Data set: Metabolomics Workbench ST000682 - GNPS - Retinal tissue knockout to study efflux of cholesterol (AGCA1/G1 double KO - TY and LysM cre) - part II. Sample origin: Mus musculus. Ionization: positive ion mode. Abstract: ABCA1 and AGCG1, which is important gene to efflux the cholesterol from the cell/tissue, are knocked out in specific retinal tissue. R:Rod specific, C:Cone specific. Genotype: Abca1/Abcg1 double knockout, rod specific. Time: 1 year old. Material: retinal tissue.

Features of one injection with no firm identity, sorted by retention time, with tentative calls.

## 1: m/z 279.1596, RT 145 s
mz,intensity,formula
149.023,100,C8H5O3+
205.086,18,C12H13O3+ loss of C4H10O
279.160,11,precursor
121.029,7,C7H5O2+
ID: Tentatively Dibutyl phthalate, CCCCOC(=O)c1ccccc1C(=O)OCCCC or a related isomer (C16H22O4, [M+H]+). Likely class: Benzene and substituted derivatives. Estimated probability 0.52.
Candidates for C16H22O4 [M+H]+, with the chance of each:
Dibutyl phthalate, CCCCOC(=O)c1ccccc1C(=O)OCCCC (41%)
Octyl hydrogen phthalate, CCCCCCCCOC(=O)c1ccccc1C(=O)O (8%)
Butyl isobutyl phthalate, CCCCOC(=O)c1ccccc1C(=O)OCC(C)C (8%)
Diisobutyl phthalate, CC(C)COC(=O)c1ccccc1C(=O)OCC(C)C (6%)
not listed (37%)

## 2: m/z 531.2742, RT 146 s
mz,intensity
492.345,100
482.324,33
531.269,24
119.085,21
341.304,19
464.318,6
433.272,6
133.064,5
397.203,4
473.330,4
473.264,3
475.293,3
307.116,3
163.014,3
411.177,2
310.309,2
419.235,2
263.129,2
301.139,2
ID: Tentative composition C33H39O6+. Another ion of the same compound would help confirm this. Some main peaks are unassigned, so the spectrum may be mixed.

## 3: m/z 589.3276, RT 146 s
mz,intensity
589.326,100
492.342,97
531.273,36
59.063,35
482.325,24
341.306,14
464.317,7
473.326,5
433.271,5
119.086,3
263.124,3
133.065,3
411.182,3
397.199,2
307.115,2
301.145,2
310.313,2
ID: Tentative composition C35H45N2O6+. Another ion of the same compound would help confirm this.

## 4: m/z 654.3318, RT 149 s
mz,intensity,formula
637.305,100,C33H51O8P2+ loss of NH3
581.242,62,C29H43O8P2+ loss of C4H11N
654.332,30,precursor
525.180,21,C25H35O8P2+
393.086,7,C15H23O8P2+
337.024,5,
469.117,4,C21H27O8P2+
638.957,3,
635.278,3,
ID: Tentatively CC(C)(C)c1ccc(OP2(=O)OCC3(CO2)COP(=O)(Oc2ccc(C(C)(C)C)cc2C(C)(C)C)OC3)c(C(C)(C)C)c1 (C33H50O8P2, [M+NH4]+). Estimated probability 0.63.
Candidates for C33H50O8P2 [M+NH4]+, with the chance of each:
CC(C)(C)c1ccc(OP2(=O)OCC3(CO2)COP(=O)(Oc2ccc(C(C)(C)C)cc2C(C)(C)C)OC3)c(C(C)(C)C)c1 (63%)
not listed (37%)

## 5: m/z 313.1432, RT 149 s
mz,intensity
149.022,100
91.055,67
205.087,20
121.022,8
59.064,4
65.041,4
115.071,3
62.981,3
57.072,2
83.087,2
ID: Ion formula C19H21O4+; adduct and structure open. This scan alone may not settle the call.

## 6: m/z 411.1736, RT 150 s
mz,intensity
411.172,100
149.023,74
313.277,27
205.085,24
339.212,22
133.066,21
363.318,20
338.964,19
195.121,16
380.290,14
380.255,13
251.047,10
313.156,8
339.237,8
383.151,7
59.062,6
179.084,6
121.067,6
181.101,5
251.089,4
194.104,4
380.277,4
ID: Ion formula C22H29ClFO4+; adduct and structure open. This scan alone may not settle the call.

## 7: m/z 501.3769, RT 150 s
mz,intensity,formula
501.374,100,precursor
452.394,82,
239.149,73,C10H23O6+
435.366,37,C24H51O6+ loss of C2H3NaO
133.086,5,
177.112,5,
411.171,4,
195.122,3,
ID: Tentative composition C26H54NaO7+. This scan alone may not settle the call. Estimated probability 0.72.

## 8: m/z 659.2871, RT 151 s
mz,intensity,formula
659.286,100,precursor
581.244,18,C29H43O8P2+ loss of C4H7Na
637.307,14,
525.181,8,C25H35O8P2+
337.025,3,
393.087,3,
469.117,2,
657.187,1,
ID: Tentative composition C33H50NaO8P2+. Estimated probability 0.66.
Candidates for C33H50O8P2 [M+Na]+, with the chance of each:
CC(C)(C)c1ccc(OP2(=O)OCC3(CO2)COP(=O)(Oc2ccc(C(C)(C)C)cc2C(C)(C)C)OC3)c(C(C)(C)C)c1 (48%)
not listed (52%)

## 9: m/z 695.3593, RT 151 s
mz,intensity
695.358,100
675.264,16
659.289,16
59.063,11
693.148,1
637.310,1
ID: Tentative composition C35H57N2O8P2+. Another ion of the same compound would help confirm this.

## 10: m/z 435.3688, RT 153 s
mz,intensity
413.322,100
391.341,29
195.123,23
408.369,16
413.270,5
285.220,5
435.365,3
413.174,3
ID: Tentative composition C24H51O6+. Another ion of the same compound would help confirm this. Some main peaks are unassigned, so the spectrum may be mixed.

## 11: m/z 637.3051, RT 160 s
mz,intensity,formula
637.305,100,precursor
581.242,80,C29H43O8P2+ loss of C4H8
525.180,28,C25H35O8P2+
393.087,9,C15H23O8P2+
337.024,8,
469.118,6,C21H27O8P2+
635.275,2,
ID: Tentative composition C33H51O8P2+. Another ion of the same compound would help confirm this. Estimated probability 0.76.

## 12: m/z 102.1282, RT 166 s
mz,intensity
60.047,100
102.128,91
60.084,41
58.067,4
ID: Tentative composition C6H16N+. Some main peaks are unassigned, so the spectrum may be mixed.

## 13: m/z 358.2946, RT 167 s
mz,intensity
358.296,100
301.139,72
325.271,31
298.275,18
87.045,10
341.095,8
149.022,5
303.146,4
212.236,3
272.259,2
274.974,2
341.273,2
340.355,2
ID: Tentative composition C20H40NO4+. Possibly formed in the source.

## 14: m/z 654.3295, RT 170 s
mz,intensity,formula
637.306,100,C33H51O8P2+ loss of NH3
581.243,38,C29H43O8P2+ loss of C4H11N
654.332,23,precursor
525.181,9,C25H35O8P2+
642.517,7,
393.087,2,
ID: Tentatively CC(C)(C)c1ccc(OP2(=O)OCC3(CO2)COP(=O)(Oc2ccc(C(C)(C)C)cc2C(C)(C)C)OC3)c(C(C)(C)C)c1 (C33H50O8P2, [M+NH4]+). Estimated probability 0.63.
Candidates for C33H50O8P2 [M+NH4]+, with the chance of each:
CC(C)(C)c1ccc(OP2(=O)OCC3(CO2)COP(=O)(Oc2ccc(C(C)(C)C)cc2C(C)(C)C)OC3)c(C(C)(C)C)c1 (63%)
not listed (37%)

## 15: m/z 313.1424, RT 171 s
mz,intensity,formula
149.023,100,C8H5O3+
91.055,59,C7H7+
205.089,17,
121.029,4,C7H5O2+
293.219,3,
257.158,3,
59.061,3,
293.262,2,
ID: Likely Benzyl butyl phthalate, CCCCOC(=O)c1ccccc1C(=O)OCc1ccccc1 or a close isomer (C19H20O4, [M+H]+). Likely class: Benzene and substituted derivatives. Estimated probability 0.81.
Candidates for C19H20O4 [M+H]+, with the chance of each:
Benzyl butyl phthalate, CCCCOC(=O)c1ccccc1C(=O)OCc1ccccc1 (45%)
not listed (55%)

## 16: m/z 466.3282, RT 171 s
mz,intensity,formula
466.327,100,precursor
294.316,24,C20H40N+
335.119,13,
337.214,12,C16H34O5P+
312.327,11,C20H42NO+
448.314,11,
327.084,9,
449.377,4,
149.023,4,C8H5O3+
155.010,3,C3H8O5P+
313.154,2,
335.247,2,
279.097,2,
219.059,2,
337.126,2,
327.288,2,C20H39O3+
239.156,1,
335.149,1,
337.250,1,C17H38O4P+
327.258,1,
313.132,1,
392.303,1,
ID: A weak lead: LPE O-18:1, C23H48NO6P, [M+H]+. Estimated probability 0.56.

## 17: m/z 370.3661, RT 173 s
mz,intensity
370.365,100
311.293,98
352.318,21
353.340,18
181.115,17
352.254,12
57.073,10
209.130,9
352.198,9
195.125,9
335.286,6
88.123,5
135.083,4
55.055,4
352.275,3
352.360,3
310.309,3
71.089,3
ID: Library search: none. Ranked ion formulas (unconfirmed): C23H48NO2+ (34% of fragment height). The first would be C23H47NO2 as [M+H]+. Under C23H48NO2+: fragment formulas: 353.340 C23H45O2+, 311.293 C20H39O2+. Neutral losses: NH3 to 353.340, C3H9N to 311.293.

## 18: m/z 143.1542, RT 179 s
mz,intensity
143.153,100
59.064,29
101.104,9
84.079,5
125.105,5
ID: Tentative composition C8H19N2+. This spectrum alone may not be enough to confirm it.

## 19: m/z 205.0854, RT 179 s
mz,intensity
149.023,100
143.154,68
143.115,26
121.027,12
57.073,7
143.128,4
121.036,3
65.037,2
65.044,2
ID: Ion formula C12H13O3+; adduct and structure open. This scan alone may not settle the call. Some main peaks are unassigned, so the spectrum may be mixed.

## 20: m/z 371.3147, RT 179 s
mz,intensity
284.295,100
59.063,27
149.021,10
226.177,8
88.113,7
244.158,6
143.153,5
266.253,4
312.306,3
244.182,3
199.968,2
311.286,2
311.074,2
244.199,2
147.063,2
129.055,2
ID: Tentative composition C22H43O4+. This spectrum alone may not be enough to confirm it.

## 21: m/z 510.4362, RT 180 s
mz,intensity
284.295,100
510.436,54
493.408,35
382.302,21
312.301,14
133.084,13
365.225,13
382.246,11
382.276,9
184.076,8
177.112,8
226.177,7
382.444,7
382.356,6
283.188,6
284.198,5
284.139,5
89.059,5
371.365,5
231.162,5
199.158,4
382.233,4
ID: Tentative composition C27H60NO7+. This spectrum alone may not be enough to confirm it. Some main peaks are unassigned, so the spectrum may be mixed.

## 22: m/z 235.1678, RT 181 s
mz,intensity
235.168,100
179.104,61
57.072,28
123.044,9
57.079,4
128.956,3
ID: Tentative composition C15H23O2+. This scan alone may not settle the call.
